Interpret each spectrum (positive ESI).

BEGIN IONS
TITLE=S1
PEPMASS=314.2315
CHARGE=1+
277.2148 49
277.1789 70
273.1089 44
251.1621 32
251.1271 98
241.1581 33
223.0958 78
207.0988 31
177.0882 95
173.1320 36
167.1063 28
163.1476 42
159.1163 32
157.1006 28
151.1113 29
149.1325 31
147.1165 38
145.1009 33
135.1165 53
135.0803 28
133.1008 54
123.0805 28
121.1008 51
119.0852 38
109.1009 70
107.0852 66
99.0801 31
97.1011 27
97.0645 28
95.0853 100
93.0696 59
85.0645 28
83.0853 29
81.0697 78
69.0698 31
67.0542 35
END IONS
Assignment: Tentative composition C17H32NO4+. A better scan would help confirm this. (p = 0.71). Retention 4.7 min.
Fragment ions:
- 67.0542 C5H7+
- 69.0698 C5H9+
- 81.0697 C6H9+
- 83.0853 C6H11+
- 85.0645 C5H9O+
- 93.0696 C7H9+
- 95.0853 C7H11+
- 97.0645 C6H9O+
- 97.1011 C7H13+
- 99.0801 C6H11O+
- 107.0852 C8H11+
- 109.1009 C8H13+
- 119.0852 C9H11+
- 123.0805 C8H11O+
- 133.1008 C10H13+
- 135.0803 C9H11O+
- 135.1165 C10H15+
- 145.1009 C11H13+
- 147.1165 C11H15+
- 149.1325 C11H17+
- 151.1113 C10H15O+
- 157.1006 C12H13+
- 159.1163 C12H15+
- 163.1476 C12H19+
- 167.1063 C10H15O2+

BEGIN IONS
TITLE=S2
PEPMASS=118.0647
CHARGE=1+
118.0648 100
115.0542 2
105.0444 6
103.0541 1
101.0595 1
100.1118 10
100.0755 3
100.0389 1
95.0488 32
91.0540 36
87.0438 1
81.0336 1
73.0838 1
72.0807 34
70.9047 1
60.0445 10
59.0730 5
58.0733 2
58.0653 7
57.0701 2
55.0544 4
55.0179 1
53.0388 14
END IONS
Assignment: Tentative composition C8H8N+. Retention 4.7 min.

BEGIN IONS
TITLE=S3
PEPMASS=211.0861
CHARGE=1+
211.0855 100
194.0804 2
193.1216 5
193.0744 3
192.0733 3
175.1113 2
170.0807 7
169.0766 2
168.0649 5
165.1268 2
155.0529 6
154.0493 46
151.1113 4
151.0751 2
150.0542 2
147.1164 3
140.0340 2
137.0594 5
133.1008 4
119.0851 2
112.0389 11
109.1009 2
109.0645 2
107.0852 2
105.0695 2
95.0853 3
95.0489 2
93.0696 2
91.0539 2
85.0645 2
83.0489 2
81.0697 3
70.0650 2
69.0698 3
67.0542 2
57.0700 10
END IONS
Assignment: Tentative composition C13H11N2O+. The call may need more than this one scan. Retention 4.8 min.

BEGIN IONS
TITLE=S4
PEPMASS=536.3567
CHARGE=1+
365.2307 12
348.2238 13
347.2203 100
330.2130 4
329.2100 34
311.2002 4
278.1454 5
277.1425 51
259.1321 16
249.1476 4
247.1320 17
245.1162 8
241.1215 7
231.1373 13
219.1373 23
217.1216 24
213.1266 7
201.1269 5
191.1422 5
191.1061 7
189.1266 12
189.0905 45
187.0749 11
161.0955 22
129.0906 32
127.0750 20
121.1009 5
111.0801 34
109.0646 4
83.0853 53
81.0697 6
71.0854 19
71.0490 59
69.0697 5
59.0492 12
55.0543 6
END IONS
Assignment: Tentative composition C30H50NO7+. (p = 0.56). Retention 4.8 min.
Fragment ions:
- 55.0543 C4H7+
- 59.0492 C3H7O+
- 69.0697 C5H9+
- 71.0490 C4H7O+
- 71.0854 C5H11+
- 81.0697 C6H9+
- 83.0853 C6H11+
- 111.0801 C7H11O+
- 127.0750 C7H11O2+
- 129.0906 C7H13O2+
- 161.0955 C11H13O+
- 187.0749 C12H11O2+
- 189.0905 C12H13O2+
- 189.1266 C13H17O+
- 191.1061 C12H15O2+
- 191.1422 C13H19O+
- 201.1269 C14H17O+
- 213.1266 C15H17O+
- 217.1216 C14H17O2+
- 219.1373 C14H19O2+
- 231.1373 C15H19O2+
- 241.1215 C16H17O2+
- 245.1162 C15H17O3+
- 247.1320 C15H19O3+
- 249.1476 C15H21O3+
- 259.1321 C16H19O3+
- 277.1425 C16H21O4+
- 329.2100 C21H29O3+
- 347.2203 C21H31O4+
- 365.2307 C21H33O5+

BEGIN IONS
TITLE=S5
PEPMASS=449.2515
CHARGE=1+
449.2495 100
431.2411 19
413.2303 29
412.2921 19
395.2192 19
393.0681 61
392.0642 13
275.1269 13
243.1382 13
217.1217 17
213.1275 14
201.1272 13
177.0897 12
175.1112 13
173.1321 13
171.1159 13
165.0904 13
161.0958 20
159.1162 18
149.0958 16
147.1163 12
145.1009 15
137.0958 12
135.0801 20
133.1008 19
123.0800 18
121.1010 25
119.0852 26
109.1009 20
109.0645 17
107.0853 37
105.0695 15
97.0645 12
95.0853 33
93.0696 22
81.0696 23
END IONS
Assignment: Losses from the precursor: H2O to 431.2411, 2 H2O to 413.2303, 3 H2O to 395.2192. Low-mass fragments fit 173.1321 C13H17+, 171.1159 C13H15+, 159.1162 C12H15+, 149.0958 C10H13O+, 147.1163 C11H15+, 145.1009 C11H13+, 137.0958 C9H13O+, 135.0801 C9H11O+, 133.1008 C10H13+, 123.0800 C8H11O+, 119.0852 C9H11+, 109.1009 C8H13+, 109.0645 C7H9O+, 107.0853 C8H11+, 105.0695 C8H9+, 97.0645 C6H9O+, 95.0853 C7H11+, 93.0696 C7H9+, 81.0696 C6H9+. No formula scored well. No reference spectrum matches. Retention 4.7 min.

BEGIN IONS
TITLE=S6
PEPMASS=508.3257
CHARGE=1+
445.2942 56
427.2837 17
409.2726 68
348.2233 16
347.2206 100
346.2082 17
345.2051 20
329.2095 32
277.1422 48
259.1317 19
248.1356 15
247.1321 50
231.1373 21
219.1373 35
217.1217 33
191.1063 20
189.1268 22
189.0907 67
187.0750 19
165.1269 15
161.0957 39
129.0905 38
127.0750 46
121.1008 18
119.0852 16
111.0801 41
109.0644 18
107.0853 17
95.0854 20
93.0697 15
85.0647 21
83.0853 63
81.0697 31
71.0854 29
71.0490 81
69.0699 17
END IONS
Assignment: Likely formula C28H42O7 ([M+NH4]+, ion C28H46NO7+). (p = 0.83). Retention 4.8 min.
Fragment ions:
- 69.0699 C5H9+
- 71.0490 C4H7O+
- 71.0854 C5H11+
- 81.0697 C6H9+
- 83.0853 C6H11+
- 85.0647 C5H9O+
- 93.0697 C7H9+
- 95.0854 C7H11+
- 107.0853 C8H11+
- 109.0644 C7H9O+
- 111.0801 C7H11O+
- 119.0852 C9H11+
- 127.0750 C7H11O2+
- 129.0905 C7H13O2+
- 161.0957 C11H13O+
- 165.1269 C11H17O+
- 187.0750 C12H11O2+
- 189.0907 C12H13O2+
- 189.1268 C13H17O+
- 191.1063 C12H15O2+
- 217.1217 C14H17O2+
- 219.1373 C14H19O2+
- 231.1373 C15H19O2+
- 247.1321 C15H19O3+
- 259.1317 C16H19O3+
- 277.1422 C16H21O4+
- 329.2095 C21H29O3+
- 345.2051 C21H29O4+
- 347.2206 C21H31O4+
- 409.2726 C27H37O3+ (loss of CH9NO4)
- 427.2837 C27H39O4+ (loss of CH7NO3)
- 445.2942 C27H41O5+ (loss of CH5NO2)

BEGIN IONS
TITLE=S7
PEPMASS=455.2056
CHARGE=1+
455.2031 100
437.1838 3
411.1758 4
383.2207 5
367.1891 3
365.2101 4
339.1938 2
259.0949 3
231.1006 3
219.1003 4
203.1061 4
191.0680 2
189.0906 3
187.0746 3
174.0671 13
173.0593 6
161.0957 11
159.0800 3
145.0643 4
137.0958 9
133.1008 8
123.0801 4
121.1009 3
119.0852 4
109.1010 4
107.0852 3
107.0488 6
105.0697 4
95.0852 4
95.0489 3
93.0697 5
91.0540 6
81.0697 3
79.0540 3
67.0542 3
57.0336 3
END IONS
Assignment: Likely formula C26H30O7 ([M+H]+, ion C26H31O7+). (p = 0.87). Retention 4.6 min.
Fragment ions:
- 57.0336 C3H5O+
- 67.0542 C5H7+
- 79.0540 C6H7+
- 81.0697 C6H9+
- 91.0540 C7H7+
- 93.0697 C7H9+
- 95.0489 C6H7O+
- 95.0852 C7H11+
- 105.0697 C8H9+
- 107.0488 C7H7O+
- 107.0852 C8H11+
- 109.1010 C8H13+
- 119.0852 C9H11+
- 123.0801 C8H11O+
- 133.1008 C10H13+
- 137.0958 C9H13O+
- 145.0643 C10H9O+
- 159.0800 C11H11O+
- 161.0957 C11H13O+
- 173.0593 C11H9O2+
- 174.0671 C11H10O2+•
- 187.0746 C12H11O2+
- 189.0906 C12H13O2+
- 203.1061 C13H15O2+
- 219.1003 C13H15O3+
- 231.1006 C14H15O3+
- 259.0949 C15H15O4+
- 339.1938 C22H27O3+
- 365.2101 C24H29O3+ (loss of C2H2O4)
- 367.1891 C23H27O4+ (loss of C3H4O3)
- 383.2207 C24H31O4+ (loss of C2O3)
- 455.2031 C26H31O7+ (precursor)

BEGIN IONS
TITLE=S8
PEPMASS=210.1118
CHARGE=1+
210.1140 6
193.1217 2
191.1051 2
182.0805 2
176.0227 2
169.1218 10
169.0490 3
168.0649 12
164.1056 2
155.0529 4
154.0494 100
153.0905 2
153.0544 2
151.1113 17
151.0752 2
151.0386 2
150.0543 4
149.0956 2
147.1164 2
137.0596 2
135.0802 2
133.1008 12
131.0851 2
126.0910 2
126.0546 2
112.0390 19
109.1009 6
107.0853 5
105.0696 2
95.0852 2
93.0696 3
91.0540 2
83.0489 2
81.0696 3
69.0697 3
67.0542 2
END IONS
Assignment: Likely formula C11H15NO3 ([M+H]+, ion C11H16NO3+). (p = 0.84). Retention 4.6 min.
Fragment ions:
- 107.0853 C8H11+
- 109.1009 C8H13+
- 112.0390 C5H6NO2+ (loss of C6H10O)
- 133.1008 C10H13+ (loss of CH3NO3)
- 150.0543 C8H8NO2+ (loss of C3H8O)
- 151.1113 C10H15O+ (loss of CHNO2)
- 154.0494 C7H8NO3+ (loss of C4H8)
- 168.0649 C8H10NO3+ (loss of C3H6)
- 210.1140 C11H16NO3+ (precursor)

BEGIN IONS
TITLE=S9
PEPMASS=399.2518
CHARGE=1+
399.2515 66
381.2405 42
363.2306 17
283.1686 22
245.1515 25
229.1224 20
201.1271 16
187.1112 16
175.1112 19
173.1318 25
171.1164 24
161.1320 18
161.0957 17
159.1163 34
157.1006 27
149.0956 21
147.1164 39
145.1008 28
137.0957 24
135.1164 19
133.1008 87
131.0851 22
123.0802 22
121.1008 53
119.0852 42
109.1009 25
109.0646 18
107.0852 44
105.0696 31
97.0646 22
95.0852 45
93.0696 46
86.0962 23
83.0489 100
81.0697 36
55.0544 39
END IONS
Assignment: Losses from the precursor: H2O to 381.2405, 2 H2O to 363.2306. Low-mass fragments fit 173.1318 C13H17+, 171.1164 C13H15+, 161.1320 C12H17+, 159.1163 C12H15+, 157.1006 C12H13+, 149.0956 C10H13O+, 147.1164 C11H15+, 145.1008 C11H13+, 137.0957 C9H13O+, 135.1164 C10H15+, 133.1008 C10H13+, 131.0851 C10H11+, 123.0802 C8H11O+, 119.0852 C9H11+, 109.1009 C8H13+, 109.0646 C7H9O+, 107.0852 C8H11+, 105.0696 C8H9+, 97.0646 C6H9O+, 95.0852 C7H11+, 93.0696 C7H9+, 86.0962 C5H12N+, 83.0489 C5H7O+, 81.0697 C6H9+, 55.0544 C4H7+. Commonly read as 86.0962 (leucine or isoleucine immonium), though other structures fit. No formula scored well. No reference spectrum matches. Retention 4.8 min.

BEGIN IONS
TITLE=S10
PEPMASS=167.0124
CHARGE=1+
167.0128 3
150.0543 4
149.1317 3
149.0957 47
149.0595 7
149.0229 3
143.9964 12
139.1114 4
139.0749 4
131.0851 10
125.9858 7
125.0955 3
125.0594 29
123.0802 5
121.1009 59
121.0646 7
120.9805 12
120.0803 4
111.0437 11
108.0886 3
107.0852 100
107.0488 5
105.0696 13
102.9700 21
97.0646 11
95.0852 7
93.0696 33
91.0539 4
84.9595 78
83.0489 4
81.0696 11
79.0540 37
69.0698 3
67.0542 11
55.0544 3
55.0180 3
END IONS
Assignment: Likely inorganic or metal-containing ion. A better scan would help confirm this. (p = 0.78). Retention 4.7 min.

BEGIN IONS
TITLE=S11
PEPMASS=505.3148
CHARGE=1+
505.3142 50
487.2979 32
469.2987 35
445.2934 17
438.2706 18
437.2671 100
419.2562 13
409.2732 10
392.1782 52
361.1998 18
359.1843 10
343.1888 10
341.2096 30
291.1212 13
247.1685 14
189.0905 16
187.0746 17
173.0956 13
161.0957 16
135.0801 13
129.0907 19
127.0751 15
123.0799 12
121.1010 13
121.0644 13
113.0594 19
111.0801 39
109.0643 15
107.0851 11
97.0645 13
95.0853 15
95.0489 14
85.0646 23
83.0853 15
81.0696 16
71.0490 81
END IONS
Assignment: Tentative composition C29H45O7+. (p = 0.88). Retention 4.6 min.
Fragment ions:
- 71.0490 C4H7O+
- 81.0696 C6H9+
- 83.0853 C6H11+
- 85.0646 C5H9O+
- 95.0489 C6H7O+
- 95.0853 C7H11+
- 97.0645 C6H9O+
- 107.0851 C8H11+
- 109.0643 C7H9O+
- 111.0801 C7H11O+
- 113.0594 C6H9O2+
- 121.0644 C8H9O+
- 123.0799 C8H11O+
- 127.0751 C7H11O2+
- 129.0907 C7H13O2+
- 135.0801 C9H11O+
- 161.0957 C11H13O+
- 173.0956 C12H13O+
- 187.0746 C12H11O2+
- 189.0905 C12H13O2+
- 247.1685 C16H23O2+
- 291.1212 C16H19O5+
- 341.2096 C22H29O3+
- 343.1888 C21H27O4+
- 359.1843 C21H27O5+
- 361.1998 C21H29O5+
- 409.2732 C27H37O3+ (loss of C2H8O4)
- 419.2562 C28H35O3+ (loss of CH10O4)
- 437.2671 C28H37O4+ (loss of CH8O3)
- 445.2934 C27H41O5+ (loss of C2H4O2)
- 505.3142 C29H45O7+ (precursor)

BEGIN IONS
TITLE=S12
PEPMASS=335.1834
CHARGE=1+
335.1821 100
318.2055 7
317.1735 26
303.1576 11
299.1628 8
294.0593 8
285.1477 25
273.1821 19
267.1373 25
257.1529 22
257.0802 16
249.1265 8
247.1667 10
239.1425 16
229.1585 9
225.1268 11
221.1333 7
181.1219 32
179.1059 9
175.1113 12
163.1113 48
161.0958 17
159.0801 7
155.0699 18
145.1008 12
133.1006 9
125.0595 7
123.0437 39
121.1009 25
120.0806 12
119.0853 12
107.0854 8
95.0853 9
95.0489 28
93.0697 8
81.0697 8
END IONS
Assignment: Losses from the precursor: H2O to 317.1735, CH4O to 303.1576, 2 H2O to 299.1628. Formula candidates: C19H27O5+ (87% of fragment height). If C19H27O5+: peaks explained: 317.1735 C19H25O4+, 303.1576 C18H23O4+, 299.1628 C19H23O3+, 285.1477 C18H21O3+, 267.1373 C18H19O2+, 257.1529 C17H21O2+, 249.1265 C18H17O+, 239.1425 C17H19O+, 229.1585 C16H21O+, 225.1268 C16H17O+, 181.1219 C11H17O2+, 179.1059 C11H15O2+, 175.1113 C12H15O+, 163.1113 C11H15O+, 161.0958 C11H13O+, 159.0801 C11H11O+, 155.0699 C8H11O3+, 145.1008 C11H13+, 133.1006 C10H13+, 125.0595 C7H9O2+, 123.0437 C7H7O2+, 119.0853 C9H11+, 107.0854 C8H11+, 95.0853 C7H11+, 95.0489 C6H7O+, 93.0697 C7H9+, 81.0697 C6H9+. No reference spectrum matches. Retention 4.7 min.

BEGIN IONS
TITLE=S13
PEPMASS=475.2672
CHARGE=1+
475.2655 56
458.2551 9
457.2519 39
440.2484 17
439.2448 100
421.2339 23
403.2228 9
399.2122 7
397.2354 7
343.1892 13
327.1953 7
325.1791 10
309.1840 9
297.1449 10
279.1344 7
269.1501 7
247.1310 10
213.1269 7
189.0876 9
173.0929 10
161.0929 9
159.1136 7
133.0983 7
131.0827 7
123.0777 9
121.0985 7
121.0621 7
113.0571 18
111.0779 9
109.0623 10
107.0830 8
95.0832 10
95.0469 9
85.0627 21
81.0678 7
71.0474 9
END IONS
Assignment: Tentative composition C27H39O7+. A better scan would help confirm this. Retention 4.8 min.

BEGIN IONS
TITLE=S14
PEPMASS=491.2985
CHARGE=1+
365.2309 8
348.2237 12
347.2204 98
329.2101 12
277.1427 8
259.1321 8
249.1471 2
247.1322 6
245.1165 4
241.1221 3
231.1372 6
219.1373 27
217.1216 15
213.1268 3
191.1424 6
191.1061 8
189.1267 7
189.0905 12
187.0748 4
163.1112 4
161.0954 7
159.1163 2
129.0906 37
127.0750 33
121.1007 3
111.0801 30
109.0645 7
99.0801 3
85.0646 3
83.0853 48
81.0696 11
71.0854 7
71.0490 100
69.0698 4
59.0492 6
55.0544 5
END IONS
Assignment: Tentative composition C28H43O7+. (p = 0.81). Retention 4.8 min.
Fragment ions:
- 55.0544 C4H7+
- 59.0492 C3H7O+
- 71.0490 C4H7O+
- 71.0854 C5H11+
- 81.0696 C6H9+
- 83.0853 C6H11+
- 109.0645 C7H9O+
- 111.0801 C7H11O+
- 127.0750 C7H11O2+
- 129.0906 C7H13O2+
- 161.0954 C11H13O+
- 189.0905 C12H13O2+
- 189.1267 C13H17O+
- 191.1061 C12H15O2+
- 191.1424 C13H19O+
- 217.1216 C14H17O2+
- 219.1373 C14H19O2+
- 231.1372 C15H19O2+
- 245.1165 C15H17O3+
- 247.1322 C15H19O3+
- 259.1321 C16H19O3+
- 277.1427 C16H21O4+
- 329.2101 C21H29O3+
- 347.2204 C21H31O4+
- 365.2309 C21H33O5+

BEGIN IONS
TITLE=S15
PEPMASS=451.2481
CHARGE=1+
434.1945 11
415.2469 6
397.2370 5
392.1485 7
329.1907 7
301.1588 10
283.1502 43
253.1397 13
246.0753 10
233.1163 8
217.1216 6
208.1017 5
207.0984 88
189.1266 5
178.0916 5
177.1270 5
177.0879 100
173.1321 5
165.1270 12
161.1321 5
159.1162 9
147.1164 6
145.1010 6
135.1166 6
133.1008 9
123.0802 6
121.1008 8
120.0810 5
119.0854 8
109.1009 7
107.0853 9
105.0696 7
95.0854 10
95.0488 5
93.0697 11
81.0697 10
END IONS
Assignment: Low-mass fragments fit 173.1321 C13H17+, 165.1270 C11H17O+, 161.1321 C12H17+, 159.1162 C12H15+, 147.1164 C11H15+, 145.1010 C11H13+, 135.1166 C10H15+, 133.1008 C10H13+, 123.0802 C8H11O+, 120.0810 C8H10N+, 119.0854 C9H11+, 109.1009 C8H13+, 107.0853 C8H11+, 105.0696 C8H9+, 95.0854 C7H11+, 95.0488 C6H7O+, 93.0697 C7H9+, 81.0697 C6H9+. No formula scored well. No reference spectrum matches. Retention 4.7 min.

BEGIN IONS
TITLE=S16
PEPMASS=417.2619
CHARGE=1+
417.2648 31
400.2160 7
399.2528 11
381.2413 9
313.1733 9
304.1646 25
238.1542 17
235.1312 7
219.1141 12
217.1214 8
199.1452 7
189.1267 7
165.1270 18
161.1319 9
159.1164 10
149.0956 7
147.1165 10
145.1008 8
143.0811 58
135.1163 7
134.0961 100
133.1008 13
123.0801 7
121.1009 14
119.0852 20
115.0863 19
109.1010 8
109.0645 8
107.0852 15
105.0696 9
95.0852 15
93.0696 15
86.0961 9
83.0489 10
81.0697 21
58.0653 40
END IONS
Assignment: Composition C25H37O5+; not identified further. A better scan would help confirm this. Retention 4.7 min.

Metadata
Source: Alternaria
Mass spectrometer: Q Exactive
Preparation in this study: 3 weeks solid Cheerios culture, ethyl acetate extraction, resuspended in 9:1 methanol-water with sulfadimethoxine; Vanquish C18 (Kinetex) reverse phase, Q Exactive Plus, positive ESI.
Material: fungal culture extract
Extract: ethyl acetate
Method: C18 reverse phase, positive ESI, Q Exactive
Time: 3 weeks
Project: Chemical and Genetic Fungal Diversity
